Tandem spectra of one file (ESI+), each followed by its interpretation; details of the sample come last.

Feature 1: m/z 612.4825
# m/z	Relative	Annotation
107.085	46	C8H11+
119.085	66	C9H11+
121.101	34
133.101	186	C10H13+
134.104	31
135.116	381	C10H15+
136.120	75
151.096	37
175.148	590	C13H19+
176.151	135
193.158	1000	C13H21O+
194.162	238
ID: Best ion formula, uncertain: C35H66NO7+. It comes off at 1235 s.

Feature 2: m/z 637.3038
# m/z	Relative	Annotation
57.070	52	C4H9+
102.083	42
119.933	39
147.116	151	C11H15+
239.045	168
314.865	38
337.023	1000	C11H15O8P2+
390.721	41
393.086	672	C15H23O8P2+
413.053	38
469.115	221
525.177	336
535.219	38
581.243	236	C29H43O8P2+ loss of C4H8
ID: [M+H]+ of C33H50O8P2; best candidate, uncertain: CC(C)(C)c1ccc(OP2(=O)OCC3(CO2)COP(=O)(Oc2ccc(C(C)(C)C)cc2C(C)(C)C)OC3)c(C(C)(C)C)c1. It comes off at 1253 s.
Possible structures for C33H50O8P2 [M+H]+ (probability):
CC(C)(C)c1ccc(OP2(=O)OCC3(CO2)COP(=O)(Oc2ccc(C(C)(C)C)cc2C(C)(C)C)OC3)c(C(C)(C)C)c1: 63%
not listed: 37%

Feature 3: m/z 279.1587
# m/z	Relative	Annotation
95.085	190	C7H11+
107.085	157	C8H11+
109.100	164	C8H13+
123.116	159	C9H15+
149.023	905	C8H5O3+
167.086	471	C13H11+
193.049	292	C10H9O4+ loss of C6H14
195.080	622	C14H11O+ loss of C2H12O3
195.115	181
219.057	469
223.075	1000
223.112	268
233.095	209
261.220	163
ID: Ion formula C16H23O4+; adduct and structure open. Class: Benzene and substituted derivatives. It comes off at 1163 s.

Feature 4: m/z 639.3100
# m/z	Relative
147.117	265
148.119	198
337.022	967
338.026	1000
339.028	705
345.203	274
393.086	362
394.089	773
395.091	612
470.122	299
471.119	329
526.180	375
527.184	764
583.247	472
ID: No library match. No formula scored well. Neutral losses: C4H8 to 583.247. Low-mass fragments fit 147.117 C11H15+. It comes off at 1253 s.

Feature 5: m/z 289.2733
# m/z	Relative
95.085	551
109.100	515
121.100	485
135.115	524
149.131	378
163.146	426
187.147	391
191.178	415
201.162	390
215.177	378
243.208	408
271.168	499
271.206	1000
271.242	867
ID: Best ion formula, uncertain: C17H37O3+. A better scan would help confirm this. It comes off at 1197 s.

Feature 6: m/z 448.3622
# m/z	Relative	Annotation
68.030	85
135.116	57	C10H15+
135.892	59
136.072	65
142.073	57
171.138	1000	C10H19O2+
171.873	55
195.889	88
237.294	56
276.113	68
301.865	68
310.692	66
327.944	57
358.229	91
ID: Best ion formula, uncertain: C24H50NO6+. It comes off at 1252 s.

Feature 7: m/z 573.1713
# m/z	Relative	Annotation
106.065	965	C7H8N+
132.044	1000	C8H6NO+
162.052	489	C7H7F3N+
168.864	40
201.149	35
227.883	37
289.059	42
293.091	54
346.134	37
492.174	34
494.715	37
513.151	79	C27H19F6N4+ loss of C2H4O2
542.703	44
555.004	34
ID: [M+H]+ of C29H22F6N4O2; best candidate, uncertain: O=C(Nc1ccc(Cc2ccc(NC(=O)Nc3ccccc3C(F)(F)F)cc2)cc1)Nc1ccccc1C(F)(F)F. Class: Benzene and substituted derivatives. It comes off at 1173 s.
Possible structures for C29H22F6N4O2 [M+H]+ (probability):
O=C(Nc1ccc(Cc2ccc(NC(=O)Nc3ccccc3C(F)(F)F)cc2)cc1)Nc1ccccc1C(F)(F)F: 55%
O=C(Nc1ccc(Cc2ccc(NC(=O)Nc3cccc(C(F)(F)F)c3)cc2)cc1)Nc1cccc(C(F)(F)F)c1: 11%
not listed: 34%

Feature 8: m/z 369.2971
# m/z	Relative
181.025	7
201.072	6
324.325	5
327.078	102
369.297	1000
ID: Ion formula C20H42NaO4+; adduct and structure open. Another ion of the same compound would help confirm this. It comes off at 1216 s.

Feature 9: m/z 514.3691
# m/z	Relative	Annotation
100.075	36	C5H10NO+
171.099	52	C7H16NaO3+
193.159	23
214.105	233	C8H17NNaO4+
308.255	597	C17H35NNaO2+
366.260	20
482.344	56	C25H49NNaO6+ loss of CH4O
484.340	61
514.368	1000	C26H53NNaO7+ (precursor)
ID: Best ion formula, uncertain: C26H53NNaO7+. A better scan would help confirm this. It comes off at 1260 s.

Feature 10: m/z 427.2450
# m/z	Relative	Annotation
69.070	39
105.033	44	C7H5O+
111.117	139	C8H15+
189.091	70	C12H13O2+
229.083	1000	C12H14NaO3+
339.193	490	C20H28NaO3+ loss of C4H8O2
427.245	929	C24H36NaO5+ (precursor)
ID: Ion formula C24H36NaO5+; adduct and structure open. A better scan would help confirm this. It comes off at 1225 s.

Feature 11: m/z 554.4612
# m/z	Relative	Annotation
71.085	234	C5H11+
85.101	251	C6H13+
87.043	70	C4H7O2+
89.059	1000
104.975	61
133.086	678
135.116	144	C10H15+
144.150	57
166.998	57
175.147	199
177.110	108
193.158	372	C13H21O+
320.968	56
498.460	60
ID: Tentatively CCCCCCCCCCCCCCCOCCOCCOCCOCCOCCOCCOCCO or a related isomer (C29H60O8, [M+NH4]+). It comes off at 1277 s.
Possible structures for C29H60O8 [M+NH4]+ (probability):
CCCCCCCCCCCCCCCOCCOCCOCCOCCOCCOCCOCCO: 32%
CC(C)CCCC(C)CCCC(C)CCOCCOCCOCCOCCOCCOCCOCCO: 4%
not listed: 64%

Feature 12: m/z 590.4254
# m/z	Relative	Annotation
57.070	80	C4H9+
71.085	313	C5H11+
85.101	273	C6H13+
87.044	140	C4H7O2+
89.059	1000
107.070	89	C4H11O3+
121.065	484	C8H9O+
133.086	650
147.080	251	C10H11O+
149.096	110	C10H13O+
165.091	281	C10H13O2+
177.112	77
247.205	896	C17H27O+
291.232	504	C19H31O2+
ID: Tentatively CCCCCCCCCc1ccc(OCCOCCOCCOCCOCCOCCOCCOCCO)cc1 or a related isomer (C31H56O9, [M+NH4]+). Class: Phenol ethers. It comes off at 1165 s.
Possible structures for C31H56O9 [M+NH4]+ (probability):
CCCCCCCCCc1ccc(OCCOCCOCCOCCOCCOCCOCCOCCO)cc1: 30%
CCCCCCC(C)(C)c1ccc(OCCOCCOCCOCCOCCOCCOCCOCCO)cc1: 20%
not listed: 50%

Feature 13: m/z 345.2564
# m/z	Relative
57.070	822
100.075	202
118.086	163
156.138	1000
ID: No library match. Tentative formulas, best first: C18H37N2O2S+ (score 0.23, explains 88%). Low-mass fragments fit 156.138 C9H18NO+, 118.086 C5H12NO2+, 100.075 C5H10NO+, 57.070 C4H9+. It comes off at 1231 s.

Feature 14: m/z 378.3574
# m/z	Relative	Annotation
57.070	308	C4H9+
71.085	523	C5H11+
72.088	146
83.085	76	C6H11+
85.101	466	C6H13+
86.104	101
89.059	1000
90.062	248
107.070	161	C4H11O3+
133.086	447
134.089	142
151.096	256	C6H15O4+
195.121	101
196.124	90
ID: Tentatively 2-[2-(2-pentadecoxyethoxy)ethoxy]ethanol, CCCCCCCCCCCCCCCOCCOCCOCCO or a related isomer (C21H44O4, [M+NH4]+). Class: Organooxygen compounds. It comes off at 1189 s.
Possible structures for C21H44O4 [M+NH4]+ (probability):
2-[2-(2-pentadecoxyethoxy)ethoxy]ethanol, CCCCCCCCCCCCCCCOCCOCCOCCO: 52%
not listed: 48%

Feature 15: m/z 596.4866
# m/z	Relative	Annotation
95.085	30
107.085	43	C8H11+
119.085	57	C9H11+
133.101	167	C10H13+
135.117	339	C10H15+
136.120	37
175.148	607	C13H19+
176.151	94
193.158	1000	C13H21O+
194.162	154
ID: C35H66NO6+; most likely C35H62O6 as [M+NH4]+. No structure assigned. It comes off at 1241 s.

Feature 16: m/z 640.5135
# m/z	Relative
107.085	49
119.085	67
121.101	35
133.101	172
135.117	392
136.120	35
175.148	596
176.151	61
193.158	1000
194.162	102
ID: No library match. Tentative formulas, best first: C37H70NO7+ (score 0.80, explains 87%). If C37H70NO7+: main product ions: 193.158 C13H21O+, 175.148 C13H19+, 135.117 C10H15+, 133.101 C10H13+, 119.085 C9H11+, 107.085 C8H11+. It comes off at 1235 s.

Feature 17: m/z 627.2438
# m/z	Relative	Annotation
390.181	184	C23H24N3O3+
453.190	323
467.205	334	C27H31O7+
468.213	325
494.186	354	C33H24N3O2+
495.241	274	C32H33NO4+•
505.222	581
506.228	172
511.226	158
523.232	488
539.227	292	C31H31N4O5+ loss of C3H4O3
540.235	1000	C31H32N4O5+•
549.211	310	C32H29N4O5+ loss of C2H6O3
567.222	432	C32H31N4O6+ loss of C2H4O2
ID: C34H35N4O8+; most likely C34H34N4O8 as [M+H]+. No structure assigned. Class: Tetrapyrroles and derivatives. It comes off at 1194 s.

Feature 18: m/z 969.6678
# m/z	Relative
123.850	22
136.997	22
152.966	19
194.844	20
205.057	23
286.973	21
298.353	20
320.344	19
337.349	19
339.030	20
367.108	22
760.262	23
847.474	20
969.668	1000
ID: Best ion formula, uncertain: C48H98NaO17+. Another ion of the same compound would help confirm this. It comes off at 1284 s.

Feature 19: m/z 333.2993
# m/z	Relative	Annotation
57.070	436	C4H9+
69.070	34
71.085	750	C5H11+
85.101	611	C6H13+
89.059	1000
107.070	92	C4H11O3+
133.086	173
151.096	217	C6H15O4+
ID: Tentatively 2-[2-(2-tridecoxyethoxy)ethoxy]ethanol, CCCCCCCCCCCCCOCCOCCOCCO or a related isomer (C19H40O4, [M+H]+). Class: Organooxygen compounds. It comes off at 1186 s.
Possible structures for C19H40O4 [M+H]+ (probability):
2-[2-(2-tridecoxyethoxy)ethoxy]ethanol, CCCCCCCCCCCCCOCCOCCOCCO: 64%
2-[2-[2-(11-methyldodecoxy)ethoxy]ethoxy]ethanol, CC(C)CCCCCCCCCCOCCOCCOCCO: 4%
not listed: 32%

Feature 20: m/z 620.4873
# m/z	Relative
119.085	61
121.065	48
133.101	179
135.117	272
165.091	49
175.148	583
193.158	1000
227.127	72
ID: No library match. Tentative formulas, best first: C37H66NO6+ (score 0.90, explains 94%). Top candidate: [M+NH4]+ of C37H62O6. If C37H66NO6+: fragment formulas: 227.127 C12H19O4+, 193.158 C13H21O+, 175.148 C13H19+, 165.091 C10H13O2+, 135.117 C10H15+, 133.101 C10H13+, 121.065 C8H9O+, 119.085 C9H11+. It comes off at 1282 s.

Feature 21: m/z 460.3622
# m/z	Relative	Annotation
53.060	57
73.064	1000	C4H9O+
83.908	54
88.975	58
131.106	66	C7H15O2+
140.088	55
146.897	60
262.999	60
269.225	187
289.144	62
290.058	56
312.233	144
370.293	108
403.964	83
ID: Best ion formula, uncertain: C25H50NO6+. A better scan would help confirm this. It comes off at 1262 s.

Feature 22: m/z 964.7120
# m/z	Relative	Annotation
85.100	117	C6H13+
87.043	186	C4H7O2+
89.059	1000	C4H9O2+
97.100	76
117.090	121
133.086	489	C6H13O3+
177.110	116
524.790	46
531.606	44
548.761	46
736.856	47
800.626	43	C45H86NO10+
810.206	45
900.121	45
ID: C48H102NO17+; most likely C48H98O17 as [M+NH4]+. No structure assigned. A better scan would help confirm this. It comes off at 1285 s.
Possible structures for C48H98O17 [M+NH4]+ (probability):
CCCCCCCCCCCCCCCCOCCOCCOCCOCCOCCOCCOCCOCCOCCOCCOCCOCCOCCOCCOCCOCCO: 30%
not listed: 70%

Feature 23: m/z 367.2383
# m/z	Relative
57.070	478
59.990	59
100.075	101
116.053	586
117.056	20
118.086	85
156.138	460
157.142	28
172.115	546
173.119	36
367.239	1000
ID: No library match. No formula scored well. Low-mass fragments fit 156.138 C9H18NO+, 118.086 C5H12NO2+, 100.075 C5H10NO+, 57.070 C4H9+. It comes off at 1231 s.

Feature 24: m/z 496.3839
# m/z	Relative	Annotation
59.049	46	C3H7O+
89.059	227	C4H9O2+
103.039	31
117.054	1000	C5H9O3+
133.086	164	C6H13O3+
161.081	59	C7H13O4+
177.112	32
ID: Likely CCCCCCCCCCCCOCCOCCOCCOCCOCCOCC(=O)OC or a close isomer (C25H50O8, [M+NH4]+). Class: Carboxylic acids and derivatives. It comes off at 1209 s.
Possible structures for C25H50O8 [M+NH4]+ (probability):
CCCCCCCCCCCCOCCOCCOCCOCCOCCOCC(=O)OC: 73%
not listed: 27%

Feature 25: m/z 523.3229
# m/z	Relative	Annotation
95.085	62	C7H11+
109.101	47	C8H13+
121.101	61	C9H13+
135.117	55	C10H15+
159.065	180	C7H11O4+
181.047	99	C7H10NaO4+
247.241	45	C18H31+
265.252	120	C18H33O+
305.246	56	C18H34NaO2+
365.266	371	C20H38NaO4+
381.300	515	C23H41O4+
403.281	340	C23H40NaO4+
463.302	1000	C25H44NaO6+ loss of C2H4O2
523.315	204
ID: C27H48NaO8+; most likely C27H48O8 as [M+Na]+. No structure assigned. It comes off at 1286 s.
Possible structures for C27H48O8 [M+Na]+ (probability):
2,3-diacetyloxypropyl 12-acetyloxyoctadecanoate, CCCCCCC(CCCCCCCCCCC(=O)OCC(COC(C)=O)OC(C)=O)OC(C)=O: 30%
1,3-diacetyloxypropan-2-yl 12-acetyloxyoctadecanoate, CCCCCCC(CCCCCCCCCCC(=O)OC(COC(C)=O)COC(C)=O)OC(C)=O: 13%
CCCCCCCC(CCCCCCCCCC(=O)OCC(COC(C)=O)OC(C)=O)OC(C)=O: 10%
2,3-diacetyloxypropyl 10-acetyloxyoctadecanoate, CCCCCCCCC(CCCCCCCCC(=O)OCC(COC(C)=O)OC(C)=O)OC(C)=O: 5%
2,3-diacetyloxypropyl 3-acetyloxyoctadecanoate, CCCCCCCCCCCCCCCC(CC(=O)OCC(COC(C)=O)OC(C)=O)OC(C)=O: 4%
not listed: 38%

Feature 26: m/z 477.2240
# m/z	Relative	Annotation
69.070	47	C5H9+
111.117	128	C8H15+
171.005	81
279.063	1000	C15H12NaO4+
280.066	138
477.224	75	C27H34NaO6+ (precursor)
ID: Tentatively CC(C)C(=O)OCC(C)(C)C(OC(=O)c1ccccc1C(=O)OCc1ccccc1)C(C)C or a related isomer (C27H34O6, [M+Na]+). Class: Benzene and substituted derivatives. It comes off at 1237 s.
Possible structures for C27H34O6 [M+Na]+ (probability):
CC(C)C(=O)OCC(C)(C)C(OC(=O)c1ccccc1C(=O)OCc1ccccc1)C(C)C: 55%
CCCC(=O)OCC(C)(C)C(OC(=O)c1ccccc1C(=O)OCc1ccccc1)C(C)C: 8%
CC(C)C(=O)OC(C(C)C)C(C)(C)COC(=O)c1ccccc1C(=O)OCc1ccccc1 (in silico): 3%
not listed: 34%

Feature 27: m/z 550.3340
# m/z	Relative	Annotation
344.219	1000	C19H31NNaO3+
345.200	492
402.225	33
518.306	73
550.334	806	C28H49NNaO8+ (precursor)
ID: C28H49NNaO8+; most likely C28H49NO8 as [M+Na]+. No structure assigned. It comes off at 1175 s.

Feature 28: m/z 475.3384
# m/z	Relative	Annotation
193.158	14	C13H21O+
239.161	144	C12H24NaO3+
240.165	16
259.166	140	C15H24NaO2+
260.170	20
387.286	330	C23H40NaO3+ loss of C4H8O2
388.290	76
475.338	1000	C27H48NaO5+ (precursor)
ID: C27H48NaO5+; most likely C27H48O5 as [M+Na]+. No structure assigned. It comes off at 1274 s.

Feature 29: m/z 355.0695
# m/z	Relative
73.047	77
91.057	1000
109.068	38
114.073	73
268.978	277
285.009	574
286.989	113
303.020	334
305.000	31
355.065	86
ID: Reads as siloxane background ion. It comes off at 1268 s.

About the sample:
Source given for the study: environmental samples
Acquired on: Q Exactive
Preparation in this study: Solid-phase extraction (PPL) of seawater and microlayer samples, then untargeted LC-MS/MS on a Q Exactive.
Setting: seaspray mesocosm
Extract: solid-phase extraction (PPL)
Material: filter
Project: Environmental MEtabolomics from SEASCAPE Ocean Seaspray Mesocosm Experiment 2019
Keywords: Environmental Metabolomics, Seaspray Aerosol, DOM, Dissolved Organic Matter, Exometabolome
